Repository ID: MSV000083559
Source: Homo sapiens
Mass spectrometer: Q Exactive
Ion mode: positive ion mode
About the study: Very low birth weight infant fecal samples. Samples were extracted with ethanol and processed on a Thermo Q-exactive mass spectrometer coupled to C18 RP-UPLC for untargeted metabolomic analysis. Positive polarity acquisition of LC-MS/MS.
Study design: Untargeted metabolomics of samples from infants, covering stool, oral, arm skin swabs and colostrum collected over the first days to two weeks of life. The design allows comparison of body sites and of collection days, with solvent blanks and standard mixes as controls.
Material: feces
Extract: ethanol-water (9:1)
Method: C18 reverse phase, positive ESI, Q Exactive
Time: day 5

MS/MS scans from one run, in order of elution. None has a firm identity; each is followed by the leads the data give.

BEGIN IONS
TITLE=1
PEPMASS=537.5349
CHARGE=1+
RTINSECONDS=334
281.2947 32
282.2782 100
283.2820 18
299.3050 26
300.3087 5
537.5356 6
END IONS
[M+H]+ of C34H68N2O2; a weak lead is N-[2-(hexadecanoylamino)ethyl]hexadecanamide, CCCCCCCCCCCCCCCC(=O)NCCNC(=O)CCCCCCCCCCCCCCC or something close to it. Confidence 0.68.
Annotated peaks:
  281.2947 = C18H37N2+
  282.2782 = C18H36NO+
  299.3050 = C18H39N2O+
  537.5356 = precursor
Chance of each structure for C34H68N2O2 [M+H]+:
  N-[2-(hexadecanoylamino)ethyl]hexadecanamide, CCCCCCCCCCCCCCCC(=O)NCCNC(=O)CCCCCCCCCCCCCCC, p=68%
  other, p=32%

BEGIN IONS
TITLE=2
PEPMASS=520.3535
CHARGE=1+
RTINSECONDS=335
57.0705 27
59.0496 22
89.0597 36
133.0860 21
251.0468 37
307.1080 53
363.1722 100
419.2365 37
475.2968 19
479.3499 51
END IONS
Tentative composition C30H51NO4P+. A better scan would help confirm this. Confidence 0.72.
Annotated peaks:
  57.0705 = C4H9+
  59.0496 = C3H7O+
  251.0468 = C12H12O4P+
  307.1080 = C16H20O4P+
  363.1722 = C20H28O4P+
  419.2365 = C24H36O4P+
  475.2968 = C28H44O4P+ (loss of C2H7N)

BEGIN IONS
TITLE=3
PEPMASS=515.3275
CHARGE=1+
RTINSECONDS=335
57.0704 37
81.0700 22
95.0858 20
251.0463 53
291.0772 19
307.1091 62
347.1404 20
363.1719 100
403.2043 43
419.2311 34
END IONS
Likely formula C31H47O4P ([M+H]+, ion C31H48O4P+). Confidence 0.78.
Annotated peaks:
  57.0704 = C4H9+
  81.0700 = C6H9+
  95.0858 = C7H11+
  251.0463 = C12H12O4P+
  291.0772 = C15H16O4P+
  307.1091 = C16H20O4P+
  347.1404 = C19H24O4P+
  363.1719 = C20H28O4P+
  403.2043 = C23H32O4P+
Chance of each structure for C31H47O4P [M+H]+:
  C=C(C)OP(=O)(Oc1ccc(C(C)(C)C)cc1C(C)(C)C)Oc1ccc(C(C)(C)C)cc1C(C)(C)C (in silico), p=15%
  CC=COP(=O)(Oc1ccc(C(C)(C)C)cc1C(C)(C)C)Oc1ccc(C(C)(C)C)cc1C(C)(C)C (in silico), p=3%
  other, p=82%

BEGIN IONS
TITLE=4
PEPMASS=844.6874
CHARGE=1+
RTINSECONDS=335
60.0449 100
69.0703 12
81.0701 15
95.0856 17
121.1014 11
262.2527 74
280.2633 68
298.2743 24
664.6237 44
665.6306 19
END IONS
Tentatively the lipid HexCer 42:1;O4 (C48H93NO10, [M+H]+). Confidence 0.63.
Annotated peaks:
  60.0449 = C2H6NO+
  69.0703 = C5H9+
  81.0701 = C6H9+
  95.0856 = C7H11+
  121.1014 = C9H13+
  262.2527 = C18H32N+
  280.2633 = C18H34NO+
  298.2743 = C18H36NO2+
  664.6237 = C42H82NO4+

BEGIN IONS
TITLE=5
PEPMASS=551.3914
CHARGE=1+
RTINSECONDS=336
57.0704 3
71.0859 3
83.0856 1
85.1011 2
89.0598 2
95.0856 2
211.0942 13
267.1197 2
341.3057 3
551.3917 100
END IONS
Tentative composition C30H56NaO7+.
Annotated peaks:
  57.0704 = C4H9+
  71.0859 = C5H11+
  83.0856 = C6H11+
  85.1011 = C6H13+
  95.0856 = C7H11+
  211.0942 = C9H16NaO4+
  267.1197 = C12H20NaO5+
  341.3057 = C21H41O3+
  551.3917 = precursor

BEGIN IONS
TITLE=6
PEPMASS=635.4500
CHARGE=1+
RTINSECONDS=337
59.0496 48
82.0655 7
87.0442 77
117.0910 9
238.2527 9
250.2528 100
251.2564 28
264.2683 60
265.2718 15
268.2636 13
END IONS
Small ions: 87.0442 C4H7O2+, 82.0655 C5H8N+, 59.0496 C3H7O+.

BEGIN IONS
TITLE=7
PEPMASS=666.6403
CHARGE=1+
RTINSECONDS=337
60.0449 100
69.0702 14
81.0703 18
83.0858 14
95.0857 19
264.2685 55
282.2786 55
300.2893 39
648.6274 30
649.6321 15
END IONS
Tentatively the lipid Cer 42:1;O3 (C42H83NO4, [M+H]+). Confidence 0.52.
Annotated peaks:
  60.0449 = C2H6NO+
  69.0702 = C5H9+
  81.0703 = C6H9+
  83.0858 = C6H11+
  95.0857 = C7H11+
  264.2685 = C18H34N+
  282.2786 = C18H36NO+
  300.2893 = C18H38NO2+
  648.6274 = C42H82NO3+ (loss of H2O)

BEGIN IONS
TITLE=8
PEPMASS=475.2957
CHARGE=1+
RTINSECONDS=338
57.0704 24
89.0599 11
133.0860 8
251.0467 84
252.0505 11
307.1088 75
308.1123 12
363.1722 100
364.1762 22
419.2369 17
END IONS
Likely formula C28H43O4P ([M+H]+, ion C28H44O4P+). Confidence 0.89.
Annotated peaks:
  57.0704 = C4H9+
  251.0467 = C12H12O4P+
  307.1088 = C16H20O4P+
  363.1722 = C20H28O4P+
  419.2369 = C24H36O4P+ (loss of C4H8)
Chance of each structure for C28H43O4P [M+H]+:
  bis(2,4-ditert-butylphenyl) hydrogen phosphate, CC(C)(C)c1ccc(OP(=O)(O)Oc2ccc(C(C)(C)C)cc2C(C)(C)C)c(C(C)(C)C)c1, p=30%
  bis(2,6-ditert-butylphenyl) hydrogen phosphate, CC(C)(C)c1cccc(C(C)(C)C)c1OP(=O)(O)Oc1c(C(C)(C)C)cccc1C(C)(C)C, p=7%
  CC(C)(C)CC(C)(C)c1ccc(OP(=O)(O)Oc2ccc(C(C)(C)CC(C)(C)C)cc2)cc1, p=4%
  bis(3,5-ditert-butylphenyl) hydrogen phosphate, CC(C)(C)c1cc(OP(=O)(O)Oc2cc(C(C)(C)C)cc(C(C)(C)C)c2)cc(C(C)(C)C)c1, p=3%
  other, p=56%

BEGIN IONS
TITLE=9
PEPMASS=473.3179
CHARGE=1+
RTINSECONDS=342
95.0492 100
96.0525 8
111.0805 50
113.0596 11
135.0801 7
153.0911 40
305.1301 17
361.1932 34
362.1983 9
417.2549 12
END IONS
The ion is C29H46O3P+. A better scan would help confirm this.

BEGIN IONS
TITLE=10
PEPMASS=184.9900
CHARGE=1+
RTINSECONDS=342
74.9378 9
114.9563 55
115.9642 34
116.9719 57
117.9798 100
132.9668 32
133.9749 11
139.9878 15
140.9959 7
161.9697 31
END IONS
Likely inorganic or metal-containing ion. Confidence 0.80.

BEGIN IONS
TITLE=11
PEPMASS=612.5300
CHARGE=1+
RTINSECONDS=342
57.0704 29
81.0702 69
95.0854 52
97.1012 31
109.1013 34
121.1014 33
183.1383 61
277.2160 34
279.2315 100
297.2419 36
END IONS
Small ions: 121.1014 C9H13+, 109.1013 C8H13+, 97.1012 C7H13+, 95.0854 C7H11+, 81.0702 C6H9+, 57.0704 C4H9+. Candidate ion formulas, none certain: C40H70NO3+ (100% of fragment height).

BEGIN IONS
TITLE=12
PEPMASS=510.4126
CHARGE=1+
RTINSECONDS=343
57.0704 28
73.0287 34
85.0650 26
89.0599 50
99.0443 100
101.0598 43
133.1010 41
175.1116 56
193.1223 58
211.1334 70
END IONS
Likely formula C30H52O5 ([M+NH4]+, ion C30H56NO5+). Confidence 0.89.
Annotated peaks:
  57.0704 = C4H9+
  73.0287 = C3H5O2+
  85.0650 = C5H9O+
  99.0443 = C5H7O2+
  101.0598 = C5H9O2+
  133.1010 = C10H13+
  175.1116 = C12H15O+
  193.1223 = C12H17O2+
  211.1334 = C12H19O3+

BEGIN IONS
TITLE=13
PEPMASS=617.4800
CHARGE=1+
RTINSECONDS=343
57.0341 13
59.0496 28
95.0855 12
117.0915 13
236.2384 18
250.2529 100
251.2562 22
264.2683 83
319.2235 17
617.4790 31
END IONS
Tentative composition C36H66NaO6+. A better scan would help confirm this. Much of the strong signal is not assigned to this ion.

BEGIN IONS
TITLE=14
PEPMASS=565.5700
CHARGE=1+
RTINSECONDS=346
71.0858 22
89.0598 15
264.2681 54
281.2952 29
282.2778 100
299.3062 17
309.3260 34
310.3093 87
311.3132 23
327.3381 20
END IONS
[M+H]+ of C36H72N2O2; probably N-[2-(hexadecanoylamino)ethyl]octadecanamide, CCCCCCCCCCCCCCCCCC(=O)NCCNC(=O)CCCCCCCCCCCCCCC or a near isomer. Confidence 0.70.
Annotated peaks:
  71.0858 = C5H11+
  264.2681 = C18H34N+
  281.2952 = C18H37N2+
  282.2778 = C18H36NO+
  299.3062 = C18H39N2O+
  309.3260 = C20H41N2+
  310.3093 = C20H40NO+
  327.3381 = C20H43N2O+
Chance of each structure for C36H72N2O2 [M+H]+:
  N-[2-(hexadecanoylamino)ethyl]octadecanamide, CCCCCCCCCCCCCCCCCC(=O)NCCNC(=O)CCCCCCCCCCCCCCC, p=70%
  other, p=30%

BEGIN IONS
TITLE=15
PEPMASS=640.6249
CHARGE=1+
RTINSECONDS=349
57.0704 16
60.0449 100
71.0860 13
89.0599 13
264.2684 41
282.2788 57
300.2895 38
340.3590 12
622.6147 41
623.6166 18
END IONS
Tentatively the lipid Cer 40:0;O3 (C40H81NO4, [M+H]+). Confidence 0.63.
Annotated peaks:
  57.0704 = C4H9+
  60.0449 = C2H6NO+
  71.0860 = C5H11+
  264.2684 = C18H34N+
  282.2788 = C18H36NO+
  300.2895 = C18H38NO2+
  340.3590 = C22H46NO+
  622.6147 = C40H80NO3+ (loss of H2O)

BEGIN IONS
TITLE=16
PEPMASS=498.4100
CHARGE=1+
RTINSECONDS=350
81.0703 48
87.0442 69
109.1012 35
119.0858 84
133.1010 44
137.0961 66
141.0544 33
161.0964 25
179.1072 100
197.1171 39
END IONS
Tentative composition C29H56NO5+. Confidence 0.56.
Annotated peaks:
  81.0703 = C6H9+
  87.0442 = C4H7O2+
  109.1012 = C8H13+
  119.0858 = C9H11+
  133.1010 = C10H13+
  137.0961 = C9H13O+
  141.0544 = C7H9O3+
  161.0964 = C11H13O+
  179.1072 = C11H15O2+
  197.1171 = C11H17O3+

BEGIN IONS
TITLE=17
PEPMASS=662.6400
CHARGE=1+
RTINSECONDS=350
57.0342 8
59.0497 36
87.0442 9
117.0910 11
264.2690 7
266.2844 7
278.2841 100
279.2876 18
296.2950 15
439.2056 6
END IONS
Probably Cer 43:2;O2, C43H83NO3, as [M+H]+. Confidence 0.75.
Annotated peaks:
  57.0342 = C3H5O+
  59.0497 = C3H7O+
  87.0442 = C4H7O2+
  117.0910 = C6H13O2+
  264.2690 = C18H34N+
  266.2844 = C18H36N+
  278.2841 = C19H36N+
  296.2950 = C19H38NO+

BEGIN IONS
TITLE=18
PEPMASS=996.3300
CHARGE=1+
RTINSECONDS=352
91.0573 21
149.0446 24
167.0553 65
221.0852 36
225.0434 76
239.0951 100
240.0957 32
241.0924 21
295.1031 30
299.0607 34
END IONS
Likely siloxane background ion. Confidence 0.95.

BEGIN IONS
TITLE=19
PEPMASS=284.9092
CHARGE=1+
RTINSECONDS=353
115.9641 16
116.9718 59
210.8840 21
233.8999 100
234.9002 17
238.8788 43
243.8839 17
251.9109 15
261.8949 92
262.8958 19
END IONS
Likely inorganic or metal-containing ion. Confidence 0.80.

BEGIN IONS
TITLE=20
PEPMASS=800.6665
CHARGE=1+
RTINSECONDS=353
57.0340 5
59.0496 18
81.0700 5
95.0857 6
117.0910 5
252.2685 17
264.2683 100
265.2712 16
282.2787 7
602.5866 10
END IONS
Tentative composition C46H90NO9+. Confidence 0.81.
Annotated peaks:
  57.0340 = C3H5O+
  59.0496 = C3H7O+
  81.0700 = C6H9+
  95.0857 = C7H11+
  117.0910 = C6H13O2+
  252.2685 = C17H34N+
  264.2683 = C18H34N+
  282.2787 = C18H36NO+
  602.5866 = C40H76NO2+

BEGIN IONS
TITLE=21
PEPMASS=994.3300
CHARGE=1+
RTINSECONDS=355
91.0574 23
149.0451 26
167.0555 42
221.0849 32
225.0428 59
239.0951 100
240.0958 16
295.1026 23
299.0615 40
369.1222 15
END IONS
Likely siloxane background ion. Confidence 0.95.

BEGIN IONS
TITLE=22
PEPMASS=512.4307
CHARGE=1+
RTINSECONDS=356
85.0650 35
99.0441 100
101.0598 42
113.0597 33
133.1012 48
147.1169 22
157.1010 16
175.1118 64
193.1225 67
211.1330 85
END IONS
Likely formula C30H54O5 ([M+NH4]+, ion C30H58NO5+). Confidence 0.78.
Annotated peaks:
  85.0650 = C5H9O+
  99.0441 = C5H7O2+
  101.0598 = C5H9O2+
  113.0597 = C6H9O2+
  133.1012 = C10H13+
  147.1169 = C11H15+
  157.1010 = C12H13+
  175.1118 = C12H15O+
  193.1225 = C12H17O2+
  211.1330 = C12H19O3+

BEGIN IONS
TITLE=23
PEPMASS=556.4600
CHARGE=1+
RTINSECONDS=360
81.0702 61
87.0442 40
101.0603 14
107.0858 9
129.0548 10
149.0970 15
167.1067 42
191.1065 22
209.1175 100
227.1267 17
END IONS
Likely formula C32H58O6 ([M+NH4]+, ion C32H62NO6+). Confidence 0.82.
Annotated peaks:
  81.0702 = C6H9+
  87.0442 = C4H7O2+
  101.0603 = C5H9O2+
  107.0858 = C8H11+
  129.0548 = C6H9O3+
  149.0970 = C10H13O+
  167.1067 = C10H15O2+
  191.1065 = C12H15O2+
  209.1175 = C12H17O3+
  227.1267 = C12H19O4+

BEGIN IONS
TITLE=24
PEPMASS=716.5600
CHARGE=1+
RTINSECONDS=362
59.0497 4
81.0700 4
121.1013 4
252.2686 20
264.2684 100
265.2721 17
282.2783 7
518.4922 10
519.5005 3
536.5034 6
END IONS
Probably HexCer 34:1;O3, C40H77NO9, as [M+H]+. Confidence 0.73.
Annotated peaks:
  81.0700 = C6H9+
  252.2686 = C17H34N+
  264.2684 = C18H34N+
  282.2783 = C18H36NO+
  518.4922 = C34H64NO2+
  536.5034 = C34H66NO3+

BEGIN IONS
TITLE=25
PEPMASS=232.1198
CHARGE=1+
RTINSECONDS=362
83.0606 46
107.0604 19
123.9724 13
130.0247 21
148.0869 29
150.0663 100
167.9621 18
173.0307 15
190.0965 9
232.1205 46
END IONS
Likely formula C11H13N5O ([M+H]+, ion C11H14N5O+). Confidence 0.84.
Annotated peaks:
  83.0606 = C4H7N2+
  107.0604 = C6H7N2+
  148.0869 = C8H10N3+ (loss of C3H4N2O)
  150.0663 = C7H8N3O+ (loss of C4H6N2)
  190.0965 = C10H12N3O+ (loss of CH2N2)
  232.1205 = precursor

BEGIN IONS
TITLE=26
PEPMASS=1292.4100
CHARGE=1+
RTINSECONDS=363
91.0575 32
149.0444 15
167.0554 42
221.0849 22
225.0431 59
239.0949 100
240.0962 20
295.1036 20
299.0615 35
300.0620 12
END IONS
Likely siloxane background ion. Confidence 0.95.

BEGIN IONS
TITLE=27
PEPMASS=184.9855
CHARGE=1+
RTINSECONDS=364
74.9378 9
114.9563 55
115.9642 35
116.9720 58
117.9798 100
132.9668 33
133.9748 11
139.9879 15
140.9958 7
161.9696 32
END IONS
Likely inorganic or metal-containing ion. Confidence 0.80.

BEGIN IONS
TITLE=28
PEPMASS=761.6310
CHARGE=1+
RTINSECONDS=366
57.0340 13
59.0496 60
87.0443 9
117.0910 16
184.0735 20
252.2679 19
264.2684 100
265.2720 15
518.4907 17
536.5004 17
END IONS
Tentatively the lipid HexCer 36:1;O3 (C42H81NO9, [M+NH4]+). Confidence 0.53.
Annotated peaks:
  57.0340 = C3H5O+
  59.0496 = C3H7O+
  87.0443 = C4H7O2+
  117.0910 = C6H13O2+
  252.2679 = C17H34N+
  264.2684 = C18H34N+
  536.5004 = C34H66NO3+

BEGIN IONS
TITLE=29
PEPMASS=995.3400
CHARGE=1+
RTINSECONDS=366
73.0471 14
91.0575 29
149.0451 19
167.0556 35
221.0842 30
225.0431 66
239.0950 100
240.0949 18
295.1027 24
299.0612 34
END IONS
Likely siloxane background ion. Confidence 0.95.

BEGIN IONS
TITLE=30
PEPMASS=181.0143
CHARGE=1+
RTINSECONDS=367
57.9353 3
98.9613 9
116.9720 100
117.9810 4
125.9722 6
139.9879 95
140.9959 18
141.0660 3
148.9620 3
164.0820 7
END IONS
Likely inorganic or metal-containing ion. Confidence 0.80.
